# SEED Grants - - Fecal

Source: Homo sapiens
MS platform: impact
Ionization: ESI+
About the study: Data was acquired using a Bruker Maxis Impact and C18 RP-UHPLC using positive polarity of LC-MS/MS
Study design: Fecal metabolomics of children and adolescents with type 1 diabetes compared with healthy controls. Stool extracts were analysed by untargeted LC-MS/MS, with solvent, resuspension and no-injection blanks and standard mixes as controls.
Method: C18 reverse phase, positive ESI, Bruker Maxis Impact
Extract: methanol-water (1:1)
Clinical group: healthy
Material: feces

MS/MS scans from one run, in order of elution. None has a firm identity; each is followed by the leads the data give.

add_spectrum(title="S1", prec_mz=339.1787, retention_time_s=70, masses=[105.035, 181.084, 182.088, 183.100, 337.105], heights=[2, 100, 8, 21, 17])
Tentative composition C16H28NaO6+.
Peaks:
  183.100 = C8H16NaO3+ (loss of C8H12O3)

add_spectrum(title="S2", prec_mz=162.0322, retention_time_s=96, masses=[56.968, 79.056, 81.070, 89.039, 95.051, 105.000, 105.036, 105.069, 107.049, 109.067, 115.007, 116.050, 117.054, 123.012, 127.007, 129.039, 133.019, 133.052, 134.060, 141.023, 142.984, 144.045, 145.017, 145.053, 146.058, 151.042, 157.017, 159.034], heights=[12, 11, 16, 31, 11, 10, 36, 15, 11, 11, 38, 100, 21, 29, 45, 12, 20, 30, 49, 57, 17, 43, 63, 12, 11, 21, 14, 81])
Probably not a sample metabolite as such: calcium adduct ion, CaC6H11ONa+.

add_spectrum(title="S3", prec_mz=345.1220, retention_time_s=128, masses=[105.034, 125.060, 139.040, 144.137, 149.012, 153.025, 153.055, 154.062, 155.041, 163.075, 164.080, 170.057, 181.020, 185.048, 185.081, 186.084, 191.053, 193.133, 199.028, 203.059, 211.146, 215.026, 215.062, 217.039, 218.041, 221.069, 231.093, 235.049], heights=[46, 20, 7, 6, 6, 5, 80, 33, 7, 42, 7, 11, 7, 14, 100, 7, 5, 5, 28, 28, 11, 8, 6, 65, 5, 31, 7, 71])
Tentative formulas, best first: C14H22N2O6P+ (score 0.09, explains 97%). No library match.

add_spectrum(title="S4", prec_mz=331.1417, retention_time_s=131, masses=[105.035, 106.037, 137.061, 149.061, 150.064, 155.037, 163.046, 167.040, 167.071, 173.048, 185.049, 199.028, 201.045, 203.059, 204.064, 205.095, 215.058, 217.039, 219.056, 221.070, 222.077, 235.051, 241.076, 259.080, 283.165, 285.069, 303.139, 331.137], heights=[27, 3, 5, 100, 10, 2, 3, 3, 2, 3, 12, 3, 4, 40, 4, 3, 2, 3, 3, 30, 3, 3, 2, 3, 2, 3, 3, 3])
Tentative formulas, best first: C16H19N4O4+ (score 0.15, explains 88%). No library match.

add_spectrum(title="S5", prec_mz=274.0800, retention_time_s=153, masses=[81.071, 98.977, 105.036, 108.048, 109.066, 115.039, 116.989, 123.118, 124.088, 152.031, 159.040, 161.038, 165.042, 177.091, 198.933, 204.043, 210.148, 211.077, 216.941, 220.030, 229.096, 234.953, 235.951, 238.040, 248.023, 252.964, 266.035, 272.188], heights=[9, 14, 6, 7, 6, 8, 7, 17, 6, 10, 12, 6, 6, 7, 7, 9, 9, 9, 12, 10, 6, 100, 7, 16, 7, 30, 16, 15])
By mass alone: 81.071 C6H9+. Formula: undetermined. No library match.

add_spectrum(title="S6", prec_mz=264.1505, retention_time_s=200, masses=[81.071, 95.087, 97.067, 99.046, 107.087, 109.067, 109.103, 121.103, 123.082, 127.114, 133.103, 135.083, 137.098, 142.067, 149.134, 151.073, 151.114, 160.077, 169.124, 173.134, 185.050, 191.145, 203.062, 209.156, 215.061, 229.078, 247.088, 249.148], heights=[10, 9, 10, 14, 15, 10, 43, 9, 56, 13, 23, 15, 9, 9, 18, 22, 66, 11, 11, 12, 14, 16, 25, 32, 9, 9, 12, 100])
By mass alone: 149.134 C11H17+, 127.114 C8H15O+, 121.103 C9H13+, 109.103 C8H13+, 107.087 C8H11+, 99.046 C5H7O2+, 97.067 C6H9O+, 95.087 C7H11+, 81.071 C6H9+. Formula: undetermined. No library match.

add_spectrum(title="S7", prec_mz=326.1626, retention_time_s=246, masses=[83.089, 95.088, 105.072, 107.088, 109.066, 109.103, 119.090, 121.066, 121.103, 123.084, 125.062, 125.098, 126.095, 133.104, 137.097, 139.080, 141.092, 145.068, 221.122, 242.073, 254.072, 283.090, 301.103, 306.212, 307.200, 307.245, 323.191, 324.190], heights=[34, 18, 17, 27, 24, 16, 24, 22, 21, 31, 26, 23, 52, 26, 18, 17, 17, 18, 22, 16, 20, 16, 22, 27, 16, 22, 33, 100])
Neutral losses: C8H13NO5 to 123.084. By mass alone: 125.062 C7H9O2+, 121.103 C9H13+, 109.103 C8H13+. Formula: undetermined. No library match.

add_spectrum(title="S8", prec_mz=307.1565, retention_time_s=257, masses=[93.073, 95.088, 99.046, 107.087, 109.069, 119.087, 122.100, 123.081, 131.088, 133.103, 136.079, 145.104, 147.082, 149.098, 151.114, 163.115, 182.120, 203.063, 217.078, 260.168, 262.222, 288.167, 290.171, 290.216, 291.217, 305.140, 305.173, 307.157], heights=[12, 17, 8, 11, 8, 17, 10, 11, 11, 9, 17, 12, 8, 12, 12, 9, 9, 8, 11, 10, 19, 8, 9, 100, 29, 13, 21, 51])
Neutral losses: C6H10O5 to 145.104. By mass alone: 107.087 C8H11+. Formula: undetermined. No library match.
